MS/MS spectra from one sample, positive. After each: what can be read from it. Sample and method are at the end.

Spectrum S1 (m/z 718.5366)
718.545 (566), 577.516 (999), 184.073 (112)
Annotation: Ion formula probably C39H77NO8P+. Class: Glycerophospholipids. It comes off at 6.7 min.
Peak formulas, by exact mass: 184.073 = C5H15NO4P+ | 718.545 = C39H77NO8P+ precursor

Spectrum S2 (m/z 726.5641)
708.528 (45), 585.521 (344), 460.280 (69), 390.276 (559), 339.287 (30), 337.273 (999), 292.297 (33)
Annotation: Tentative formulas, best first: C45H76NO6+, score 0.47. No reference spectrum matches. It comes off at 6.7 min.

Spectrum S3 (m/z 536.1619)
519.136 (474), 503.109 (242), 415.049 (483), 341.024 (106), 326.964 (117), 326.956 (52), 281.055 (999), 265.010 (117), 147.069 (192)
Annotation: Likely siloxane background ion. It comes off at 6.8 min.

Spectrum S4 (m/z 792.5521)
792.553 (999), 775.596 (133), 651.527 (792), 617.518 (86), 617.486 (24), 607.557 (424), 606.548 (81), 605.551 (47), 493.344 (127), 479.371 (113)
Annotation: Probably PE 40:6, C45H78NO8P, as [M+H]+. It comes off at 6.8 min.
Peak formulas, by exact mass: 479.371 = C29H51O5+ | 493.344 = C29H50O4P+ | 605.551 = C39H73O4+ | 606.548 = C38H72NO4+ | 792.553 = C45H79NO8P+ precursor

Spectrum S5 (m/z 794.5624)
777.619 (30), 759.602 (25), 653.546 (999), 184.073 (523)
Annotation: Ion formula probably C45H81NO8P+. Class: Glycerophospholipids. It comes off at 6.8 min.
Peak formulas, by exact mass: 184.073 = C5H15NO4P+

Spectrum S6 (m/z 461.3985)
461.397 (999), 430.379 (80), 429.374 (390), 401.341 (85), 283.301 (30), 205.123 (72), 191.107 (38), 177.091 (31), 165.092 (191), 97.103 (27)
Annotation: Likely formula C30H52O3 ([M+H]+, ion C30H53O3+). Class: Prenol lipids. It comes off at 6.8 min.
Chance of each structure for C30H52O3 [M+H]+: COC1Cc2c(C)c(O)c(C)c(C)c2OC1(C)CCCC(C)CCCC(C)CCCC(C)C, p=0.25 | COCc1c(C)c(C)c(O)c2c1OC(C)(CCCC(C)CCCC(C)CCCC(C)C)CC2, p=0.09 | COC12OC(C)(CCCC(C)CCCC(C)CCCC(C)C)CCC1=C(C)C(=O)C(C)=C2C, p=0.06 | not listed, p=0.60
Peak formulas, by exact mass: 97.103 = C7H13+ | 165.092 = C10H13O2+ | 177.091 = C11H13O2+ | 191.107 = C12H15O2+ | 205.123 = C13H17O2+ | 283.301 = C19H39O+ | 401.341 = C27H45O2+ | 429.374 = C29H49O2+ | 461.397 = C30H53O3+ precursor

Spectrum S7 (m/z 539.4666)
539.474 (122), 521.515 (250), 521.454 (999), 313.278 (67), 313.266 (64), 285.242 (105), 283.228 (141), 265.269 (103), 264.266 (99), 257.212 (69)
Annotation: Likely formula C33H62O5 ([M+H]+, ion C33H63O5+). Class: Glycerolipids. It comes off at 6.8 min.
Peak formulas, by exact mass: 257.212 = C15H29O3+ | 283.228 = C17H31O3+ | 285.242 = C17H33O3+ | 521.454 = C33H61O4+ | 539.474 = C33H63O5+ precursor

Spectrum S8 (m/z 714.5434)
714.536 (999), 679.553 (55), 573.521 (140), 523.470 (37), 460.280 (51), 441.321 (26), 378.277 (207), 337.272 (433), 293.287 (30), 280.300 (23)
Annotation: No formula scored well. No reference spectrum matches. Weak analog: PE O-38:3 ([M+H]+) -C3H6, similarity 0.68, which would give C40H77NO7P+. It comes off at 6.9 min.

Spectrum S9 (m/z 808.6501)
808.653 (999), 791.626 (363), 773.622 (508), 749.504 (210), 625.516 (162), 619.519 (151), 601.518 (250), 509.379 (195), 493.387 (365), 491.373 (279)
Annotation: Losses from the precursor: NH3 to 791.626, H2O + NH3 to 773.622. No formula scored well. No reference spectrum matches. It comes off at 6.9 min.

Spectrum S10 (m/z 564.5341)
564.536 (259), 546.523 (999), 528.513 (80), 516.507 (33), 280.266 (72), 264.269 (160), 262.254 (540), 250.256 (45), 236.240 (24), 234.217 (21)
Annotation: Tentatively the lipid Cer 36:2;O2 (C36H69NO3, [M+H]+). It comes off at 6.9 min.
Peak formulas, by exact mass: 262.254 = C18H32N+ | 264.269 = C18H34N+ | 280.266 = C18H34NO+ | 528.513 = C36H66NO+ | 546.523 = C36H68NO2+ | 564.536 = C36H70NO3+ precursor

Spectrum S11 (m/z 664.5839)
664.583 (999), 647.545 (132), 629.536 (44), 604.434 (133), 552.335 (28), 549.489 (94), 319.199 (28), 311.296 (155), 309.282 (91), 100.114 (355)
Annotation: Ion formula probably C41H78NO5+. It comes off at 6.9 min.
Peak formulas, by exact mass: 100.114 = C6H14N+ | 311.296 = C20H39O2+ | 549.489 = C35H65O4+ | 664.583 = C41H78NO5+ precursor

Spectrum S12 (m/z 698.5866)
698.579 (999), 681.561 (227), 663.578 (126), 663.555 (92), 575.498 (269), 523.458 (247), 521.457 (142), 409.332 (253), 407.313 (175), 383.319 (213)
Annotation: Losses from the precursor: NH3 to 681.561, H2O + NH3 to 663.555. No formula scored well. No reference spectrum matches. It comes off at 6.9 min.

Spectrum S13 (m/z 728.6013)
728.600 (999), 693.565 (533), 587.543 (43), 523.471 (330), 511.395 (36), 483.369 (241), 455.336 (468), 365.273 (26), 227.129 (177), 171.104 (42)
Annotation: Ion formula probably C42H82NO8+. It comes off at 6.9 min.
Peak formulas, by exact mass: 227.129 = C12H19O4+ | 455.336 = C26H47O6+ | 483.369 = C28H51O6+ | 523.471 = C33H63O4+ | 587.543 = C39H71O3+ | 693.565 = C42H77O7+ | 728.600 = C42H82NO8+ precursor

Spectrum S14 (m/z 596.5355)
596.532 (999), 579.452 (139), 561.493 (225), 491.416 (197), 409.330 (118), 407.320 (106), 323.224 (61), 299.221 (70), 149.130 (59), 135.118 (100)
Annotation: By mass alone: 135.118 C10H15+. No formula scored well. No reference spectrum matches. It comes off at 7.0 min.

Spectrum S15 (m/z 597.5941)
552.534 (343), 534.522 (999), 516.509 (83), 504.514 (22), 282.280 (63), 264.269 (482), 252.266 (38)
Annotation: Likely inorganic or metal-containing ion. It comes off at 7.0 min.

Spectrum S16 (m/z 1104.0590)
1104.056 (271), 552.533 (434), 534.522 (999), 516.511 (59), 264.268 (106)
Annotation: Ion formula probably C70H139N2O6+. Some main peaks are unassigned, so the spectrum may be mixed. It comes off at 7.1 min.

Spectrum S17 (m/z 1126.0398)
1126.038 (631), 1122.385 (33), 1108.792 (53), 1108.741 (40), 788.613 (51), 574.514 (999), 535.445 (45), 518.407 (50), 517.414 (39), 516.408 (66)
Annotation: Ion formula probably C70H138N2NaO6+. Another ion of the same compound would help confirm this. It comes off at 7.1 min.

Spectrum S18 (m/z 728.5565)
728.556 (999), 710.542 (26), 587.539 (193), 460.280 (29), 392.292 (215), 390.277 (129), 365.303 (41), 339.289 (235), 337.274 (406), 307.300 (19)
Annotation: Tentatively the lipid PE O-36:3 (C41H78NO7P, [M+H]+). It comes off at 7.1 min.
Peak formulas, by exact mass: 307.300 = C21H39O+ | 337.274 = C21H37O3+ | 339.289 = C21H39O3+ | 365.303 = C23H41O3+ | 392.292 = C20H43NO4P+ | 460.280 = C23H43NO6P+ | 587.539 = C39H71O3+ | 728.556 = C41H79NO7P+ precursor

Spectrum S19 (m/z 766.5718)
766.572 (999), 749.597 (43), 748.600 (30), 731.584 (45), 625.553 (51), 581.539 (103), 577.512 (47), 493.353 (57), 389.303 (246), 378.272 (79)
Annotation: Ion formula probably C44H81NO7P+. Class: Glycerophospholipids. It comes off at 7.2 min.
Peak formulas, by exact mass: 389.303 = C25H41O3+ | 625.553 = C42H73O3+ | 766.572 = C44H81NO7P+ precursor

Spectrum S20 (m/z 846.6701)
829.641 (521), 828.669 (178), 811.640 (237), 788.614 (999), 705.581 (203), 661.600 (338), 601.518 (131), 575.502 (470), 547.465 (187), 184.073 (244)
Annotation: Losses from the precursor: H2O to 828.669, H2O + NH3 to 811.640. No formula scored well. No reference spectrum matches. It comes off at 7.2 min.

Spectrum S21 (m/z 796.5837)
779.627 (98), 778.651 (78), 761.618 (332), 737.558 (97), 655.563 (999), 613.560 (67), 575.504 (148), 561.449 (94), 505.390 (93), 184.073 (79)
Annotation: Ion formula probably C45H83NO8P+. Class: Glycerophospholipids. It comes off at 7.3 min.
Peak formulas, by exact mass: 184.073 = C5H15NO4P+ | 505.390 = C31H53O5+ | 561.449 = C35H61O5+ | 575.504 = C37H67O4+ | 655.563 = C43H75O4+

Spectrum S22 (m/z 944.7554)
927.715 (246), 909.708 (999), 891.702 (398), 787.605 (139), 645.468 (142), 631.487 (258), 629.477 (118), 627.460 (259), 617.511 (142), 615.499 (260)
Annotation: Ion formula probably C57H102NO9+. It comes off at 7.3 min.
Peak formulas, by exact mass: 615.499 = C39H67O5+ | 617.511 = C39H69O5+ | 627.460 = C39H63O6+ | 629.477 = C39H65O6+ | 645.468 = C39H65O7+ | 787.605 = C48H83O8+ | 891.702 = C57H95O7+

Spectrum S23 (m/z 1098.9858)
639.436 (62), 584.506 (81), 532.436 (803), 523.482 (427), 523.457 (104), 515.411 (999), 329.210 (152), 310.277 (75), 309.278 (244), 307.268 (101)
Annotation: Ion formula probably C66H132NO10+. Another ion of the same compound would help confirm this. It comes off at 7.3 min.

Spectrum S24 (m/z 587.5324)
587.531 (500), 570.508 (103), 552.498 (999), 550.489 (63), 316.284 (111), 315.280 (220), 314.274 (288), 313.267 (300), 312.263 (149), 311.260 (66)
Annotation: Losses from the precursor: NH3 to 570.508, H2O + NH3 to 552.498. Tentative formulas, best first: C34H71N2O5+, score 0.80. If right, neutral C34H67NO5, [M+NH4]+. Assuming C34H71N2O5+: fragments: 570.508 C34H68NO5+, 552.498 C34H66NO4+, 316.284 C18H38NO3+, 315.280 C21H35N2+, 313.267 C21H33N2+, 311.260 C19H35O3+. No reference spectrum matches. It comes off at 7.3 min.

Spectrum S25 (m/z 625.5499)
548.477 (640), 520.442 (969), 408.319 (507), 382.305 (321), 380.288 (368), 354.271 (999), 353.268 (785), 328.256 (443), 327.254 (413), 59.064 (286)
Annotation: Ion formula probably C37H73N2O5+. Another ion of the same compound would help confirm this. It comes off at 7.4 min.

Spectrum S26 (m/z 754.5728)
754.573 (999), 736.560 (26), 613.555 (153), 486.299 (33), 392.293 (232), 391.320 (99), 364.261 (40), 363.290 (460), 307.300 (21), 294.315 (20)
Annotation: Tentatively the lipid PE O-38:4 (C43H80NO7P, [M+H]+). It comes off at 7.4 min.
Peak formulas, by exact mass: 294.315 = C20H40N+ | 307.300 = C21H39O+ | 363.290 = C23H39O3+ | 391.320 = C25H43O3+ | 486.299 = C25H45NO6P+ | 613.555 = C41H73O3+ | 736.560 = C43H79NO6P+ | 754.573 = C43H81NO7P+ precursor

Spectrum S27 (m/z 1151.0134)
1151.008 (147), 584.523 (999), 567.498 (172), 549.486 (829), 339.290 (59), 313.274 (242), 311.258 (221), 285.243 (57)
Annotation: The ion is C70H136NO10+. Another ion of the same compound would help confirm this. Some main peaks are unassigned, so the spectrum may be mixed. It comes off at 7.4 min.

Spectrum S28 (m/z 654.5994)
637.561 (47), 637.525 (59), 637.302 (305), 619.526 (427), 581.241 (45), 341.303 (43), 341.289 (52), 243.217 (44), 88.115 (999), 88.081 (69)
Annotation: Ion formula probably C40H80NO5+. This scan alone may not settle the call. It comes off at 7.4 min.

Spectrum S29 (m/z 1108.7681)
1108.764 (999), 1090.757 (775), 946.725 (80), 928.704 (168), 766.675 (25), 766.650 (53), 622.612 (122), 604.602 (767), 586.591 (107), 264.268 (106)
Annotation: Likely formula C58H109NO18 ([M+H]+, ion C58H110NO18+). Class: Sphingolipids. It comes off at 7.4 min.
Chance of each structure for C58H109NO18 [M+H]+: CCCCCCCCCCCCCC=CC(O)C(COC1OC(COC2OC(CO)C(OC3OC(CO)C(O)C(O)C3O)C(O)C2O)C(O)C(O)C1O)NC(=O)CCCCCCCCCCCCCCCCCCCCC, p=0.14 | CCCCCCCCCCCCCC=CC(O)C(COC1OC(CO)C(OC2OC(CO)C(OC3OC(CO)C(O)C(O)C3O)C(O)C2O)C(O)C1O)NC(=O)CCCCCCCCCCCCCCCCCCCCC, p=0.09 | CCCCCCCCCCCCCCCCCCCCCCCCCCCCCCCCCC=CC(O)C(COC1OC(CO)C(OC2OC(CO)C(OC3OC(CO)C(O)C(O)C3O)C(O)C2O)C(O)C1O)NC(C)=O, p=0.05 | iGb3Cer d18:1/22:0, CCCCCCCCCCCCCC=CC(O)C(COC1OC(CO)C(OC2OC(CO)C(O)C(OC3OC(CO)C(O)C(O)C3O)C2O)C(O)C1O)NC(=O)CCCCCCCCCCCCCCCCCCCCC, p=0.04 | not listed, p=0.68
Peak formulas, by exact mass: 264.268 = C18H34N+ | 622.612 = C40H80NO3+ | 928.704 = C52H98NO12+ | 946.725 = C52H100NO13+ | 1090.757 = C58H108NO17+ | 1108.764 = C58H110NO18+ precursor

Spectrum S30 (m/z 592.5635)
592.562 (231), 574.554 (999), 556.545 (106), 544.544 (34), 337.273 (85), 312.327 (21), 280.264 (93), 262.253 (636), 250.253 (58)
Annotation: Tentatively the lipid Cer 38:2;O2 (C38H73NO3, [M+H]+). It comes off at 7.5 min.
Peak formulas, by exact mass: 250.253 = C17H32N+ | 262.253 = C18H32N+ | 280.264 = C18H34NO+ | 337.273 = C21H37O3+ | 556.545 = C38H70NO+ | 574.554 = C38H72NO2+ | 592.562 = C38H74NO3+ precursor

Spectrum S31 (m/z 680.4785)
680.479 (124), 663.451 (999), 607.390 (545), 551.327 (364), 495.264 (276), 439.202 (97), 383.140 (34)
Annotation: Likely Tris(2,4-di-tert-butylphenyl)phosphate, CC(C)(C)c1ccc(OP(=O)(Oc2ccc(C(C)(C)C)cc2C(C)(C)C)Oc2ccc(C(C)(C)C)cc2C(C)(C)C)c(C(C)(C)C)c1 (C42H63O4P, [M+NH4]+). Class: Organic phosphoric acids and derivatives. It comes off at 7.5 min.
Chance of each structure for C42H63O4P [M+NH4]+: Tris(2,4-di-tert-butylphenyl)phosphate, CC(C)(C)c1ccc(OP(=O)(Oc2ccc(C(C)(C)C)cc2C(C)(C)C)Oc2ccc(C(C)(C)C)cc2C(C)(C)C)c(C(C)(C)C)c1, p=0.73 | tris(3,5-ditert-butylphenyl) phosphate, CC(C)(C)c1cc(OP(=O)(Oc2cc(C(C)(C)C)cc(C(C)(C)C)c2)Oc2cc(C(C)(C)C)cc(C(C)(C)C)c2)cc(C(C)(C)C)c1, p=0.04 | not listed, p=0.23
Peak formulas, by exact mass: 439.202 = C26H32O4P+ | 495.264 = C30H40O4P+ | 551.327 = C34H48O4P+ | 607.390 = C38H56O4P+ | 663.451 = C42H64O4P+ | 680.479 = C42H67NO4P+ precursor

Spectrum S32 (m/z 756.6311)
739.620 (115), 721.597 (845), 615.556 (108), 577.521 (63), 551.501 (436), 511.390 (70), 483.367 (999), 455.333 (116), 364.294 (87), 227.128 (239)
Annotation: Ion formula probably C44H86NO8+. It comes off at 7.5 min.
Peak formulas, by exact mass: 227.128 = C12H19O4+ | 483.367 = C28H51O6+ | 551.501 = C35H67O4+ | 577.521 = C37H69O4+ | 615.556 = C37H75O6+ | 721.597 = C44H81O7+

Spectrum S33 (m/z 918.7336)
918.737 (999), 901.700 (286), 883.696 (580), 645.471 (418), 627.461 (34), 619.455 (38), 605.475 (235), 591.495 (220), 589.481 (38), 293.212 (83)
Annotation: Ion formula probably C55H100NO9+. It comes off at 7.5 min.
Peak formulas, by exact mass: 293.212 = C18H29O3+ | 589.481 = C37H65O5+ | 591.495 = C37H67O5+ | 605.475 = C37H65O6+ | 619.455 = C37H63O7+ | 645.471 = C39H65O7+ | 918.737 = C55H100NO9+ precursor

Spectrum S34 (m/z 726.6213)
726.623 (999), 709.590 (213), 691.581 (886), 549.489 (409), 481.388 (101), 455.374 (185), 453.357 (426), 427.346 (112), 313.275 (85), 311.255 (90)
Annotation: Ion formula probably C43H84NO7+. This scan alone may not settle the call. It comes off at 7.6 min.

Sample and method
Organism: Homo sapiens
Sample: dose: 1 uM; material: white adipose tissue; time: 7 days; method: positive ion mode
Dataset: Metabolomics Workbench ST000675 - GNPS - Effects of rosiglitazone treatment on lipid composition
